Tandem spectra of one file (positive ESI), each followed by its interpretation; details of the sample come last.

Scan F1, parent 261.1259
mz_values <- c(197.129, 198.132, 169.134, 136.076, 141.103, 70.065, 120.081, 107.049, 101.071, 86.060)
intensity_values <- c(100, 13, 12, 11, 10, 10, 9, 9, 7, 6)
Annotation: Formula candidates: C11H21N2O3S+ (100% of fragment height). Top candidate: [M+H]+ of C11H20N2O3S. If C11H21N2O3S+: fragments: 197.129 C10H17N2O2+, 169.134 C9H17N2O+, 141.103 C7H13N2O+, 136.076 C8H10NO+, 120.081 C8H10N+, 107.049 C7H7O+, 101.071 C4H9N2O+, 86.060 C4H8NO+, 70.065 C4H8N+. Retention 5.6 min.

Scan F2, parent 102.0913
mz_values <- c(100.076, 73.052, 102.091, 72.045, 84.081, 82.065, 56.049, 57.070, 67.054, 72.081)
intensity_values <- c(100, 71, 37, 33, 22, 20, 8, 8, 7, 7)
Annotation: Composition C5H12NO+; not identified further. Retention 5.8 min.
Annotated peaks: 56.049 C3H6N+ (loss of C2H6O); 57.070 C4H9+ (loss of CH3NO); 67.054 C5H7+ (loss of H2O + NH3); 72.045 C3H6NO+ (loss of C2H6); 72.081 C4H10N+ (loss of CH2O); 84.081 C5H10N+ (loss of H2O); 102.091 C5H12NO+ (precursor)

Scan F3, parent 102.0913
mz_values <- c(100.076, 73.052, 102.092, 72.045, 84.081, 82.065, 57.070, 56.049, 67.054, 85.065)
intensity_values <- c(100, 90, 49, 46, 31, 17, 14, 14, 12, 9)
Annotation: Composition C5H12NO+; not identified further. Retention 5.8 min.
Annotated peaks: 56.049 C3H6N+ (loss of C2H6O); 57.070 C4H9+ (loss of CH3NO); 67.054 C5H7+ (loss of H2O + NH3); 72.045 C3H6NO+ (loss of C2H6); 84.081 C5H10N+ (loss of H2O); 85.065 C5H9O+ (loss of NH3); 102.092 C5H12NO+ (precursor)

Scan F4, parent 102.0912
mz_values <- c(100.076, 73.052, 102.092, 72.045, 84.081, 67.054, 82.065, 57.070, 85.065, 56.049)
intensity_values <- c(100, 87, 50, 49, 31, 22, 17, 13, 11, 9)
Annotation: Composition C5H12NO+; not identified further. Retention 5.8 min.
Annotated peaks: 56.049 C3H6N+ (loss of C2H6O); 57.070 C4H9+ (loss of CH3NO); 67.054 C5H7+ (loss of H2O + NH3); 72.045 C3H6NO+ (loss of C2H6); 84.081 C5H10N+ (loss of H2O); 85.065 C5H9O+ (loss of NH3); 102.092 C5H12NO+ (precursor)

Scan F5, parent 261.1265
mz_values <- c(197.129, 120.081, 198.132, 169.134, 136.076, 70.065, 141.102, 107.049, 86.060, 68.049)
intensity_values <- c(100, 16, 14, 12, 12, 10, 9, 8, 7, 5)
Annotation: Ion formula probably C11H21N2O3S+. The call may need more than this one scan. Retention 5.9 min.
Annotated peaks: 68.049 C4H6N+; 70.065 C4H8N+; 86.060 C4H8NO+; 107.049 C7H7O+; 120.081 C8H10N+; 136.076 C8H10NO+; 141.102 C7H13N2O+; 169.134 C9H17N2O+ (loss of C2H4O2S); 197.129 C10H17N2O2+ (loss of CH4OS)

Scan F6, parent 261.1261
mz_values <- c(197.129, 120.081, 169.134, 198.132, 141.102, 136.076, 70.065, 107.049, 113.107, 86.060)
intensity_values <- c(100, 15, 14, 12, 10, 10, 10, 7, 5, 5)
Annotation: Ion C14H17N2O3+, likely [M+H]+ of C14H16N2O3; structure open. Retention 5.9 min.

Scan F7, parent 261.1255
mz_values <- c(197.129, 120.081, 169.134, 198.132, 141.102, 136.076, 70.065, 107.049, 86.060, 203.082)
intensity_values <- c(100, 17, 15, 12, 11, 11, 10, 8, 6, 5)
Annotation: Ion C14H17N2O3+, likely [M+H]+ of C14H16N2O3; structure open. Retention 5.9 min.

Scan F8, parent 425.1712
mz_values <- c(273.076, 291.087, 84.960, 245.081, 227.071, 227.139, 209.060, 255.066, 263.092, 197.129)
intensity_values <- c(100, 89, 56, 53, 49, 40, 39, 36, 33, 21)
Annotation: Unknown. Retention 5.9 min.

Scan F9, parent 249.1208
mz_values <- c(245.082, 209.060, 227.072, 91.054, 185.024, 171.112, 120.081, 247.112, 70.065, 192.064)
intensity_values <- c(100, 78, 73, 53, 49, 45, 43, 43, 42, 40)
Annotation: Ion formula probably C11H18N2NaO3+. Another ion of the same compound would help confirm this. Retention 5.9 min.
Annotated peaks: 70.065 C4H8N+; 91.054 C7H7+; 120.081 C8H10N+; 171.112 C8H15N2O2+ (loss of C3H3NaO); 192.064 C8H11NNaO3+ (loss of C3H7N)

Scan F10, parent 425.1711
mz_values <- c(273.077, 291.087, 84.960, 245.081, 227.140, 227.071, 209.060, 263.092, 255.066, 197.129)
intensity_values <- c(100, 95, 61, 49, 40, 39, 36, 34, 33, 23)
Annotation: No confident match or formula. Retention 5.9 min.

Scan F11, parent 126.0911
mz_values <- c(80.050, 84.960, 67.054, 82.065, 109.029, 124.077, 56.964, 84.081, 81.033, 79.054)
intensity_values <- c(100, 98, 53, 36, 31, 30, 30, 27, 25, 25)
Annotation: Ion C7H12NO+, likely [M+H]+ of C7H11NO; structure open. Retention 5.9 min.
Annotated peaks: 67.054 C5H7+ (loss of C2H5NO); 79.054 C6H7+ (loss of CH5NO); 80.050 C5H6N+ (loss of C2H6O); 81.033 C5H5O+ (loss of C2H7N); 82.065 C5H8N+ (loss of C2H4O); 84.081 C5H10N+ (loss of C2H2O)

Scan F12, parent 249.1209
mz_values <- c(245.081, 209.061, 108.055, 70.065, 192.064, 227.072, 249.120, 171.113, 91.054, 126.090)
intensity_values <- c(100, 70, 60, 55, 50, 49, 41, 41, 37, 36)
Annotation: Composition C11H18N2NaO3+; not identified further. Another ion of the same compound would help confirm this. Retention 6.0 min.
Annotated peaks: 70.065 C4H8N+; 91.054 C7H7+; 171.113 C8H15N2O2+ (loss of C3H3NaO); 192.064 C8H11NNaO3+ (loss of C3H7N); 249.120 C11H18N2NaO3+ (precursor)

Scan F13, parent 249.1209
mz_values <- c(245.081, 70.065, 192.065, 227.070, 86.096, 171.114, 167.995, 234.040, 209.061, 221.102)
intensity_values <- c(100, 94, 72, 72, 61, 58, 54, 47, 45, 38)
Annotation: Composition C11H18N2NaO3+; not identified further. Another ion of the same compound would help confirm this. Retention 6.0 min.

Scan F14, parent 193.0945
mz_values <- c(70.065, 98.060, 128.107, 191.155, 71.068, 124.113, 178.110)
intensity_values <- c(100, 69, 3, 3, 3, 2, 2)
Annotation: Ion C10H13N2O2+, likely [M+H]+ of C10H12N2O2; structure open. Retention 6.0 min.
Annotated peaks: 70.065 C4H8N+; 98.060 C5H8NO+ (loss of C5H5NO)

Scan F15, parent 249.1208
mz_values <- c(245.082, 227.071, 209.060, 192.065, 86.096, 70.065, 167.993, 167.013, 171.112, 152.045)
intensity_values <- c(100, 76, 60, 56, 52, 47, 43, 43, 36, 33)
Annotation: Composition C11H18N2NaO3+; not identified further. Another ion of the same compound would help confirm this. Retention 6.0 min.

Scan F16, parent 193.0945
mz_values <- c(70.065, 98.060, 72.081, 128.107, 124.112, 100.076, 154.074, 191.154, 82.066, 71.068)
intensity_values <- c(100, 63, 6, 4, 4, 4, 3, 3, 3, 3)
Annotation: Ion C10H13N2O2+, likely [M+H]+ of C10H12N2O2; structure open. Retention 6.0 min.
Annotated peaks: 70.065 C4H8N+; 72.081 C4H10N+; 98.060 C5H8NO+ (loss of C5H5NO)

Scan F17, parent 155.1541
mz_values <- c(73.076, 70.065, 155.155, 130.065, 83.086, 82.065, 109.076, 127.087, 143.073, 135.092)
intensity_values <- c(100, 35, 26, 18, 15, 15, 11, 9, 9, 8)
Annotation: Ion C9H19N2+, likely [M+H]+ of C9H18N2; structure open. Retention 6.1 min.
Annotated peaks: 70.065 C4H8N+ (loss of C5H11N); 73.076 C3H9N2+ (loss of C6H10); 82.065 C5H8N+ (loss of C4H11N); 83.086 C6H11+ (loss of C3H8N2); 155.155 C9H19N2+ (precursor)

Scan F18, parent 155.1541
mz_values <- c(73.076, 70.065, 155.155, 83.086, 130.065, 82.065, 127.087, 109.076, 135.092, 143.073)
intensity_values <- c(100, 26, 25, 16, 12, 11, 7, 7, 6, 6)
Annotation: Ion C9H19N2+, likely [M+H]+ of C9H18N2; structure open. Retention 6.1 min.
Annotated peaks: 70.065 C4H8N+ (loss of C5H11N); 73.076 C3H9N2+ (loss of C6H10); 82.065 C5H8N+ (loss of C4H11N); 83.086 C6H11+ (loss of C3H8N2); 155.155 C9H19N2+ (precursor)

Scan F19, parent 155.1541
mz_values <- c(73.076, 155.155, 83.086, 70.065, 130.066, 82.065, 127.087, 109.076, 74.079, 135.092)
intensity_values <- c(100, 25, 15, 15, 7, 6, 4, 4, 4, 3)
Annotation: Ion C9H19N2+, likely [M+H]+ of C9H18N2; structure open. Retention 6.1 min.
Annotated peaks: 70.065 C4H8N+ (loss of C5H11N); 73.076 C3H9N2+ (loss of C6H10); 82.065 C5H8N+ (loss of C4H11N); 83.086 C6H11+ (loss of C3H8N2); 155.155 C9H19N2+ (precursor)

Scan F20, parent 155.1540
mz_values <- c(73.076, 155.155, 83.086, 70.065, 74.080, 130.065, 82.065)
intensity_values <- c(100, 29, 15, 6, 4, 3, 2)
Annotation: Ion C9H19N2+, likely [M+H]+ of C9H18N2; structure open. Class: Organonitrogen compounds. Retention 6.2 min.
Annotated peaks: 70.065 C4H8N+ (loss of C5H11N); 73.076 C3H9N2+ (loss of C6H10); 83.086 C6H11+ (loss of C3H8N2); 155.155 C9H19N2+ (precursor)

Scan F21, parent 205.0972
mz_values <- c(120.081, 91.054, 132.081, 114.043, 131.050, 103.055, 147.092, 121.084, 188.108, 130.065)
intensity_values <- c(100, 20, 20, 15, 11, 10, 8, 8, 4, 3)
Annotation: [M+H]+ of C11H12N2O2; a weak lead is O=C1CNC(=O)C(Cc2ccccc2)N1 or something close to it. Retention 6.3 min.
Candidates for C11H12N2O2 [M+H]+, with the chance of each: 56% O=C1CNC(=O)C(Cc2ccccc2)N1; 44% other
Annotated peaks: 91.054 C7H7+; 103.055 C8H7+; 120.081 C8H10N+ (loss of C3H3NO2); 131.050 C9H7O+ (loss of C2H6N2O); 132.081 C9H10N+ (loss of C2H3NO2); 147.092 C9H11N2+ (loss of C2H2O2)

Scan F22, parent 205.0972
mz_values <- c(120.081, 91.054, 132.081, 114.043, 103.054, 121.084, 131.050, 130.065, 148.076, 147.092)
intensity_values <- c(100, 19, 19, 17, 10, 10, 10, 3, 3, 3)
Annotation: [M+H]+ of C11H12N2O2; a weak lead is O=C1CNC(=O)C(Cc2ccccc2)N1 or something close to it. Class: Carboxylic acids and derivatives. Retention 6.3 min.
Candidates for C11H12N2O2 [M+H]+, with the chance of each: 56% O=C1CNC(=O)C(Cc2ccccc2)N1; 44% other
Annotated peaks: 91.054 C7H7+; 103.054 C8H7+; 120.081 C8H10N+ (loss of C3H3NO2); 131.050 C9H7O+ (loss of C2H6N2O); 132.081 C9H10N+ (loss of C2H3NO2)

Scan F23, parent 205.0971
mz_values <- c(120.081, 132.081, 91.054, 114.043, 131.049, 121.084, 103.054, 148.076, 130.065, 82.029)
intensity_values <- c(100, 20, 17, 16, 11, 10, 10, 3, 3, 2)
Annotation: [M+H]+ of C11H12N2O2; a weak lead is O=C1CNC(=O)C(Cc2ccccc2)N1 or something close to it. Class: Carboxylic acids and derivatives. Retention 6.4 min.
Candidates for C11H12N2O2 [M+H]+, with the chance of each: 57% O=C1CNC(=O)C(Cc2ccccc2)N1; 43% other
Annotated peaks: 91.054 C7H7+; 103.054 C8H7+; 120.081 C8H10N+ (loss of C3H3NO2); 131.049 C9H7O+ (loss of C2H6N2O); 132.081 C9H10N+ (loss of C2H3NO2)

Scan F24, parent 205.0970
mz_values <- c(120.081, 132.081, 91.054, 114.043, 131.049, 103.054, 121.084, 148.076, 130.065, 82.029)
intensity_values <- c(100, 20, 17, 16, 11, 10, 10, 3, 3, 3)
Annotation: [M+H]+ of C11H12N2O2; a weak lead is O=C1CNC(=O)C(Cc2ccccc2)N1 or something close to it. Retention 6.4 min.
Candidates for C11H12N2O2 [M+H]+, with the chance of each: 57% O=C1CNC(=O)C(Cc2ccccc2)N1; 43% other
Annotated peaks: 91.054 C7H7+; 103.054 C8H7+; 120.081 C8H10N+ (loss of C3H3NO2); 131.049 C9H7O+ (loss of C2H6N2O); 132.081 C9H10N+ (loss of C2H3NO2)

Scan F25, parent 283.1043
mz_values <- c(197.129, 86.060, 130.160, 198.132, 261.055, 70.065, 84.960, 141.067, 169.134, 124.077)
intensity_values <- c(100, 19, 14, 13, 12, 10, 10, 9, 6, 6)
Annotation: Small ions: 169.134 C9H17N2O+, 130.160 C8H20N+, 86.060 C4H8NO+, 70.065 C4H8N+. Retention 6.5 min.

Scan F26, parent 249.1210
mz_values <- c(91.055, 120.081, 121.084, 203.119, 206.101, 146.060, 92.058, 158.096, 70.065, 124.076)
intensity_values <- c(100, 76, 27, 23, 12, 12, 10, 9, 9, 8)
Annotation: Ion formula probably C11H18N2NaO3+. Another ion of the same compound would help confirm this. Retention 6.5 min.
Annotated peaks: 70.065 C4H8N+; 91.055 C7H7+; 120.081 C8H10N+; 124.076 C7H10NO+; 146.060 C9H8NO+; 158.096 C11H12N+ (loss of H6NNaO3)

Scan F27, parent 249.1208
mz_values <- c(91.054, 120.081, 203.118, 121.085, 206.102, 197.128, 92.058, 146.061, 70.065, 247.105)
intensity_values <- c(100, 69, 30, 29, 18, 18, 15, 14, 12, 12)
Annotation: Small ions: 120.081 C8H10N+, 91.054 C7H7+, 70.065 C4H8N+. Retention 6.6 min.

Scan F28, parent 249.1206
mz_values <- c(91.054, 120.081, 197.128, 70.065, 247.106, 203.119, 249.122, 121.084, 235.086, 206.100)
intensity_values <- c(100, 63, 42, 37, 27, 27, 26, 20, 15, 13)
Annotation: [M+Na]+ of C11H18N2O3; a weak lead is cyclo(L-Leu-L-4-Hyp), CC(C)CC1NC(=O)C2CC(O)CN2C1=O or something close to it. Another ion of the same compound would help confirm this. Retention 6.6 min.
Annotated peaks: 70.065 C4H8N+; 91.054 C7H7+; 120.081 C8H10N+; 197.128 C10H17N2O2+ (loss of CHNaO); 249.122 C11H18N2NaO3+ (precursor)

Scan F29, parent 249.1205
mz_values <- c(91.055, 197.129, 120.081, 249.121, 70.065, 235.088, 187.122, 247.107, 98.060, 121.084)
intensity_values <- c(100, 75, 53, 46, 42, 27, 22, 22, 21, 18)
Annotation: [M+Na]+ of C11H18N2O3; a weak lead is cyclo(L-Leu-L-4-Hyp), CC(C)CC1NC(=O)C2CC(O)CN2C1=O or something close to it. Another ion of the same compound would help confirm this. Retention 6.6 min.
Annotated peaks: 70.065 C4H8N+; 91.055 C7H7+; 98.060 C5H8NO+; 120.081 C8H10N+; 187.122 C10H16N2Na+ (loss of CH2O3); 197.129 C10H17N2O2+ (loss of CHNaO); 249.121 C11H18N2NaO3+ (precursor)

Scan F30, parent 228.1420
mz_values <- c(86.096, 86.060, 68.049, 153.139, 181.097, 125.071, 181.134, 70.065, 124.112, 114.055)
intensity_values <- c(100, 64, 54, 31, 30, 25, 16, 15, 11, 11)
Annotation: [M+H]+ of C11H18N2O3; a weak lead is cyclo(L-Leu-L-4-Hyp), CC(C)CC1NC(=O)C2CC(O)CN2C1=O or something close to it. The selected precursor is its M+1 isotope peak. Retention 6.7 min.

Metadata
Acquired on: maXis
Preparation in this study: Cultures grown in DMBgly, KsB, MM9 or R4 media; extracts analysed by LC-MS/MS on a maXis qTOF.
This injection: medium: KsB; run type: medium control
Project: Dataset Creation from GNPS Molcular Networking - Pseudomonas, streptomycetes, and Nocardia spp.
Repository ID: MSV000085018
